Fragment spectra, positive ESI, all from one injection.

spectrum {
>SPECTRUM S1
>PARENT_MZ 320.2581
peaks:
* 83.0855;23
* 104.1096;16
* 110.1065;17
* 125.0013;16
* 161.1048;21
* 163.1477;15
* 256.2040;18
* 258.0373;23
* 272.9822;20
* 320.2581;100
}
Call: The ion is C18H35NNaO2+. Another ion of the same compound would help confirm this. Some main peaks are unassigned, so the spectrum may be mixed. Eluted at 4.1 min.

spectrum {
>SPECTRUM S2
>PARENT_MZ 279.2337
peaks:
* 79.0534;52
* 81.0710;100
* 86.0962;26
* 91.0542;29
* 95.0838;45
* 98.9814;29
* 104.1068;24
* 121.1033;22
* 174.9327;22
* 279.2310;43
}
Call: By mass alone: 81.0710 C6H9+. Eluted at 4.0 min.

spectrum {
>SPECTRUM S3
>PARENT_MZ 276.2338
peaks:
* 91.0538;34 C7H7+
* 105.0704;100 C8H9+
* 109.1008;26 C8H13+
* 119.0854;86 C9H11+
* 126.1290;17 C8H16N+
* 133.1022;32 C10H13+
* 152.9769;16
* 161.0659;16
* 161.1320;25 C12H17+
* 241.2060;18
}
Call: Best ion formula, uncertain: C18H30NO+. (p = 0.54). Eluted at 4.0 min.
Possible structures (probability): CC1=CC(C)C2COC(C3=CCC[N+](C)(C)C3)C1C2C as [M]+, p=16% | Corydendramine B, CCC=CC=CCCC=CC=CC1CCC(O)C(C)N1 as [M+H]+, p=5% | Corydendramine A, CCC=CCCC=CC=CC=CC1CCC(O)C(C)N1 as [M+H]+, p=5% | none of these, p=74%

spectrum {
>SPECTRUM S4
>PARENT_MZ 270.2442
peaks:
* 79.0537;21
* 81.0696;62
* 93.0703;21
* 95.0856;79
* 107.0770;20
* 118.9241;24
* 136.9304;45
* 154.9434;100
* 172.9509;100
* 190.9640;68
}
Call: Best ion formula, uncertain: C16H32NO2+. Some main peaks are unassigned, so the spectrum may be mixed. Eluted at 3.7 min.

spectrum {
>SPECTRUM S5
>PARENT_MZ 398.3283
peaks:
* 84.0814;4 C5H10N+
* 85.0289;100 C4H5O2+
* 144.1046;5
* 398.3280;31 precursor
}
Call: Best ion formula, uncertain: C23H44NO4+. (p = 0.80). Eluted at 3.6 min.

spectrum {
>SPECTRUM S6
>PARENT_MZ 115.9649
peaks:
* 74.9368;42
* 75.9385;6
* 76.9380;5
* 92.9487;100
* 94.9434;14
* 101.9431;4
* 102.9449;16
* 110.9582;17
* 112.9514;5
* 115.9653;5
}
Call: Reads as inorganic or metal-containing ion. (p = 0.80). Eluted at 4.2 min.

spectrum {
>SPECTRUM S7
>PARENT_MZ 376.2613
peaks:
* 124.0908;8
* 125.0713;16 C6H9N2O+
* 208.1428;10 C11H18N3O+
* 209.1314;31
* 218.1286;16 C12H16N3O+
* 275.1785;18 C16H23N2O2+
* 292.2042;32
* 293.1877;14
* 302.1817;22
* 376.2598;100 precursor
}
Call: [M+H]+ of C21H33N3O3; best candidate, uncertain: CC(C)(C)C(=O)Nc1cc(NC(=O)C(C)(C)C)cc(NC(=O)C(C)(C)C)c1. Class: Benzene and substituted derivatives. (p = 0.66). Eluted at 3.9 min.
Possible structures for C21H33N3O3 [M+H]+ (probability): CC(C)(C)C(=O)Nc1cc(NC(=O)C(C)(C)C)cc(NC(=O)C(C)(C)C)c1, p=66% | none of these, p=34%

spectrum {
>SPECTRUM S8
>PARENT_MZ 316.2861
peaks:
* 81.0693;100 C6H9+
* 83.0862;21 C6H11+
* 91.0547;25 C7H7+
* 95.0879;37
* 109.1004;20 C8H13+
* 133.1025;38 C10H13+
* 137.1326;17 C10H17+
* 209.1549;17
* 215.1488;17
* 245.2243;20 C18H29+ (loss of H9NO3)
}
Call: Best ion formula, uncertain: C18H38NO3+. (p = 0.86). Eluted at 3.3 min.

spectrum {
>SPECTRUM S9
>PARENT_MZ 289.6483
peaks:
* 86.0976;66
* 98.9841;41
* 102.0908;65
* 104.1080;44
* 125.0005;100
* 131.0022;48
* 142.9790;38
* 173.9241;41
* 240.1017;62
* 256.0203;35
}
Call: By mass alone: 86.0976 C5H12N+. Commonly read as 86.0976 (leucine or isoleucine immonium), though other structures fit. Eluted at 4.0 min.

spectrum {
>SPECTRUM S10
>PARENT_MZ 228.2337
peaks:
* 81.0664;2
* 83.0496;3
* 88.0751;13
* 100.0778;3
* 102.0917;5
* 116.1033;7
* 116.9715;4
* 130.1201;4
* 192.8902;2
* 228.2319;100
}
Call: Ion C14H30NO+, likely [M+H]+ of C14H29NO; structure open. Eluted at 4.2 min.

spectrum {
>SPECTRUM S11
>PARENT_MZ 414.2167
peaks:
* 81.0704;23 C6H9+
* 83.0819;17
* 97.1013;17 C7H13+
* 105.0723;16
* 107.0851;29 C8H11+
* 119.0859;100 C9H11+
* 133.0650;24 C9H9O+
* 412.2199;28
* 412.2549;23
* 414.2176;91 precursor
}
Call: Best ion formula, uncertain: C20H32NO8+. This spectrum alone may not be enough to confirm it. (p = 0.71). Eluted at 3.6 min.

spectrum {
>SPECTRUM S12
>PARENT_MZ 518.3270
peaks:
* 81.0693;8 C6H9+
* 86.0966;55 C5H12N+
* 87.0992;5
* 98.9839;7 H4O4P+
* 104.1076;24 C5H14NO+
* 109.1001;4 C8H13+
* 124.9999;61 C2H6O4P+
* 154.1213;5 C9H16NO+
* 184.0731;100 C5H15NO4P+
* 185.0782;6
}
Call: Ion C26H49NO7P+, likely [M+H]+ of C26H48NO7P; structure open. Class: Glycerophospholipids. (p = 0.74). Eluted at 3.5 min.

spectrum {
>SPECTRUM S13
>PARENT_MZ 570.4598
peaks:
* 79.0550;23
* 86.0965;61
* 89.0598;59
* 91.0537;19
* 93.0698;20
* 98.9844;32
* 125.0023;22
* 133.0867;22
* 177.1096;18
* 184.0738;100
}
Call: By mass alone: 89.0598 C4H9O2+, 86.0965 C5H12N+, 79.0550 C6H7+. Commonly read as 89.0598 (polyethylene glycol unit), though other structures fit. Eluted at 4.5 min.

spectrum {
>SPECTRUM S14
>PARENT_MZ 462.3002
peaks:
* 81.0710;43 C6H9+
* 84.0811;26 C5H10N+
* 95.0836;37
* 98.9829;90 H4O4P+
* 184.0791;34
* 290.2831;69 C20H36N+
* 291.2880;29
* 308.2948;100 C20H38NO+
* 376.2612;28 C19H39NO4P+ (loss of C4H6O2)
* 462.2993;86 precursor
}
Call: Best ion formula, uncertain: C23H45NO6P+. (p = 0.85). Eluted at 3.8 min.

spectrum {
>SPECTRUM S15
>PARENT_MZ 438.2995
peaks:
* 81.0699;18 C6H9+
* 82.0649;15 C5H8N+
* 84.0816;26 C5H10N+
* 98.9849;28 H4O4P+
* 155.0095;13 C3H8O5P+
* 266.2853;100 C18H36N+
* 267.2874;29
* 284.2953;30 C18H38NO+
* 376.2597;28 C19H39NO4P+ (loss of C2H6O2)
* 438.2957;52 precursor
}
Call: Probably LPE O-16:1, C21H44NO6P, as [M+H]+. (p = 0.82). Eluted at 3.9 min.

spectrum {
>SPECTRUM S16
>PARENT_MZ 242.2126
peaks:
* 79.0543;33 C6H7+
* 81.0704;60 C6H9+
* 83.0857;37 C6H11+
* 93.0707;32 C7H9+
* 95.0845;100 C7H11+
* 109.1045;39
* 110.1028;17
* 119.0875;17
* 147.1194;19
* 180.1752;25 C12H22N+ (loss of C2H6O2)
}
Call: Best ion formula, uncertain: C14H28NO2+. (p = 0.87). Eluted at 3.3 min.

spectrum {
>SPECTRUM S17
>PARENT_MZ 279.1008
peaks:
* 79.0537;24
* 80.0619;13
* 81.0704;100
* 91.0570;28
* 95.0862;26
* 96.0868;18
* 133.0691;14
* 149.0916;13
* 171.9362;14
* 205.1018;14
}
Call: By mass alone: 95.0862 C7H11+, 81.0704 C6H9+. Eluted at 3.5 min.

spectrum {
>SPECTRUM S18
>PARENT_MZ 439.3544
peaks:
* 81.0705;30 C6H9+
* 83.0853;25 C6H11+
* 85.0282;100 C4H5O2+
* 95.0852;25 C7H11+
* 209.1292;28 C11H17N2O2+
* 210.1847;19 C13H24NO+
* 252.2319;37 C16H30NO+
* 302.1849;20
* 376.2591;100
* 377.2639;36
}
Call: Best ion formula, uncertain: C25H47N2O4+. Another ion of the same compound would help confirm this. (p = 0.78). Eluted at 3.6 min.

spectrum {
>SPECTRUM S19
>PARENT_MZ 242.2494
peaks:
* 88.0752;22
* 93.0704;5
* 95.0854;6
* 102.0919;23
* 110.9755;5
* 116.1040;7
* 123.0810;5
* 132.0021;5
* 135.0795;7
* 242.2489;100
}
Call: Best ion formula, uncertain: C15H32NO+. Eluted at 4.4 min.

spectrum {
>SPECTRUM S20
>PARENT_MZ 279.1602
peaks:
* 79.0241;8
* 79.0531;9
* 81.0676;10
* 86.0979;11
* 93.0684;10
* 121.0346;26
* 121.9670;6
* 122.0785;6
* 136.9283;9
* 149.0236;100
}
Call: By mass alone: 86.0979 C5H12N+. Eluted at 4.3 min.

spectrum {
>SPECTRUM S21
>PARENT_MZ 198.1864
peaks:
* 81.0769;16
* 84.0820;15 C5H10N+
* 86.0599;67 C4H8NO+
* 93.0693;25 C7H9+
* 96.9369;12
* 105.0452;13
* 108.0939;16
* 120.9315;11
* 164.0784;12
* 198.1864;100 precursor
}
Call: Ion C12H24NO+, likely [M+H]+ of C12H23NO; structure open. (p = 0.86). Eluted at 3.5 min.
Possible structures for C12H23NO [M+H]+ (probability): N-octylbut-2-enamide, CC=CC(=O)NCCCCCCCC, p=34% | none of these, p=66%

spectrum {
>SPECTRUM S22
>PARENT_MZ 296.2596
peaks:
* 79.0538;82 C6H7+
* 81.0697;80 C6H9+
* 91.0541;44 C7H7+
* 95.0847;100 C7H11+
* 104.1053;27
* 136.9320;33
* 156.1774;26
* 158.1921;46 C10H24N+
* 186.2200;42 C12H28N+
* 279.2331;73 C18H31O2+ (loss of NH3)
}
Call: Best ion formula, uncertain: C18H34NO2+. (p = 0.88). Eluted at 3.9 min.

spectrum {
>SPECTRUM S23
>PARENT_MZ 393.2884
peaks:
* 91.0551;8 C7H7+
* 107.0855;7 C8H11+
* 125.0732;8
* 209.1293;24 C11H17N2O2+
* 218.1296;21 C12H16N3O+
* 275.1826;8
* 292.2034;20 C16H26N3O2+
* 302.1866;17
* 376.2599;100 C21H34N3O3+ (loss of NH3)
* 377.2585;22 C20H33N4O3+ (loss of CH4)
}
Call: [M+NH4]+ of C21H33N3O3; best candidate, uncertain: CC(C)(C)C(=O)Nc1cc(NC(=O)C(C)(C)C)cc(NC(=O)C(C)(C)C)c1. Class: Benzene and substituted derivatives. This scan alone may not settle the call. (p = 0.61). Eluted at 4.1 min.
Possible structures for C21H33N3O3 [M+NH4]+ (probability): CC(C)(C)C(=O)Nc1cc(NC(=O)C(C)(C)C)cc(NC(=O)C(C)(C)C)c1, p=61% | N-[3,5-bis(2-methylbutanoylamino)phenyl]-2-methylbutanamide, CCC(C)C(=O)Nc1cc(NC(=O)C(C)CC)cc(NC(=O)C(C)CC)c1, p=4% | none of these, p=35%

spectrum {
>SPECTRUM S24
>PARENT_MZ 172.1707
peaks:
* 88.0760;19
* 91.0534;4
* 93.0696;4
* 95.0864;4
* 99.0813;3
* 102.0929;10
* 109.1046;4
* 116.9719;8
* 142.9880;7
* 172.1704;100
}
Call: Ion C10H22NO+, likely [M+H]+ of C10H21NO; structure open. Eluted at 3.3 min.

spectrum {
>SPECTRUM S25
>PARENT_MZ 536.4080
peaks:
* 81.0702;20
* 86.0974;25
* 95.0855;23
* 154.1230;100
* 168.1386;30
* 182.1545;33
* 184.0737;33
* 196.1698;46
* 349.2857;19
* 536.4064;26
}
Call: By mass alone: 86.0974 C5H12N+, 81.0702 C6H9+. Ranked ion formulas (unconfirmed): C30H54N3O5+ (83% of fragment height). Eluted at 3.2 min.

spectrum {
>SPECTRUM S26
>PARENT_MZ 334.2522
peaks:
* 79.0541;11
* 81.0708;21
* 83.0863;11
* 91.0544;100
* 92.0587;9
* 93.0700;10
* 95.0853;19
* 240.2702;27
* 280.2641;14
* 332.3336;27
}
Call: By mass alone: 83.0863 C6H11+, 81.0708 C6H9+. Eluted at 4.0 min.

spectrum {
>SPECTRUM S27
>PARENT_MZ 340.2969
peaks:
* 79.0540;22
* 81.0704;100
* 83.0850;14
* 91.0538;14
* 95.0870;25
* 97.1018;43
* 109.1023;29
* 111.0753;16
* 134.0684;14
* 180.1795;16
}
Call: By mass alone: 109.1023 C8H13+, 97.1018 C7H13+, 95.0870 C7H11+, 83.0850 C6H11+, 81.0704 C6H9+. Ranked ion formulas (unconfirmed): C19H38N3O2+ (62% of fragment height). Eluted at 4.6 min.

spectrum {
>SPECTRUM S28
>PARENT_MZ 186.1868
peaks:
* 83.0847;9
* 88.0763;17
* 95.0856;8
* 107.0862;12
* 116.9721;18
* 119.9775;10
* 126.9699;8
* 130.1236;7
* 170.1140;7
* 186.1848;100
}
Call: The ion is C11H24NO+. This scan alone may not settle the call. Eluted at 3.5 min.

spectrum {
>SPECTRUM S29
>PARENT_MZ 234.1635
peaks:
* 81.0690;20 C6H9+
* 83.0483;9 C5H7O+
* 83.0857;36 C6H11+
* 86.0615;11 C4H8NO+
* 88.0799;10
* 97.0640;12 C6H9O+
* 107.0846;13 C8H11+
* 121.1007;11 C9H13+
* 159.0690;13
* 234.1604;100 precursor
}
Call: Tentatively 12-chlorododecanamide, NC(=O)CCCCCCCCCCCCl or a related isomer (C12H24ClNO, [M+H]+). This scan alone may not settle the call. (p = 0.62). Eluted at 3.5 min.
Possible structures for C12H24ClNO [M+H]+ (probability): 12-chlorododecanamide, NC(=O)CCCCCCCCCCCCl, p=62% | none of these, p=38%

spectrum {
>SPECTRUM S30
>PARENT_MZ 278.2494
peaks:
* 79.0538;22 C6H7+
* 81.0705;100 C6H9+
* 93.0690;16 C7H9+
* 95.0855;42 C7H11+
* 97.1019;12 C7H13+
* 105.0438;12
* 133.0705;11
* 133.1016;11 C10H13+
* 149.0255;25
* 177.1625;12 C13H21+
}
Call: Best ion formula, uncertain: C18H32NO+. (p = 0.57). Eluted at 4.4 min.

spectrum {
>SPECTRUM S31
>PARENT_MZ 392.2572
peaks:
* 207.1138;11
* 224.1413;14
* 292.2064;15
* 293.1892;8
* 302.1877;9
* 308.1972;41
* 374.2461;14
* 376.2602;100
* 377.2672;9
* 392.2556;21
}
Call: Neutral losses: H2O to 374.2461. Ranked ion formulas (unconfirmed): C21H34N3O4+ (85% of fragment height). If right, neutral C21H33N3O4, [M+H]+. Assuming C21H34N3O4+: fragment formulas: 374.2461 C21H32N3O3+, 308.1972 C16H26N3O3+, 302.1877 C17H24N3O2+, 207.1138 C11H15N2O2+. Eluted at 3.7 min.

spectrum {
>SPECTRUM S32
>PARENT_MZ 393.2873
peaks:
* 207.1127;9 C11H15N2O2+
* 208.1456;12 C11H18N3O+
* 209.1298;18 C11H17N2O2+
* 218.1306;12
* 275.1750;14 C16H23N2O2+
* 292.2012;12 C16H26N3O2+
* 302.1859;19
* 308.1978;9 C16H26N3O3+ (loss of C5H11N)
* 376.2609;100 C21H34N3O3+ (loss of NH3)
* 377.2631;21
}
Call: [M+NH4]+ of C21H33N3O3; best candidate, uncertain: CC(C)(C)C(=O)Nc1cc(NC(=O)C(C)(C)C)cc(NC(=O)C(C)(C)C)c1. Class: Benzene and substituted derivatives. (p = 0.63). Eluted at 3.7 min.
Possible structures for C21H33N3O3 [M+NH4]+ (probability): CC(C)(C)C(=O)Nc1cc(NC(=O)C(C)(C)C)cc(NC(=O)C(C)(C)C)c1, p=63% | N-[3,5-bis(2-methylbutanoylamino)phenyl]-2-methylbutanamide, CCC(C)C(=O)Nc1cc(NC(=O)C(C)CC)cc(NC(=O)C(C)CC)c1, p=5% | none of these, p=32%

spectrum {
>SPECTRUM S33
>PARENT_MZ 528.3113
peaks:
* 79.0545;100 C6H7+
* 81.0695;50 C6H9+
* 91.0549;78 C7H7+
* 93.0704;60 C7H9+
* 105.0703;56 C8H9+
* 125.0000;70 C2H6O4P+
* 184.0751;99
* 385.2740;74
* 387.2875;58 C25H39O3+
* 389.3045;84 C25H41O3+
}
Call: Best ion formula, uncertain: C27H47NO7P+. This spectrum alone may not be enough to confirm it. (p = 0.58). Eluted at 3.9 min.

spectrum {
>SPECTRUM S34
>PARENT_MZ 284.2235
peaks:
* 79.0546;83 C6H7+
* 81.0701;100 C6H9+
* 91.0535;93 C7H7+
* 93.0692;72 C7H9+
* 95.0853;39 C7H11+
* 105.0704;72 C8H9+
* 119.0851;45 C9H11+
* 121.1019;30 C9H13+
* 133.0991;73
* 249.1833;47 C16H25O2+ (loss of H2O + NH3)
}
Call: Best ion formula, uncertain: C16H30NO3+. (p = 0.52). Eluted at 3.2 min.

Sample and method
Source: Mus musculus
Mass spectrometer: maXis
Study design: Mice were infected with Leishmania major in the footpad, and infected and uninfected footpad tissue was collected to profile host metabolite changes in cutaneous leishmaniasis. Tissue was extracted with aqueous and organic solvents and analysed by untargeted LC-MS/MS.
Material: footpad tissue
Data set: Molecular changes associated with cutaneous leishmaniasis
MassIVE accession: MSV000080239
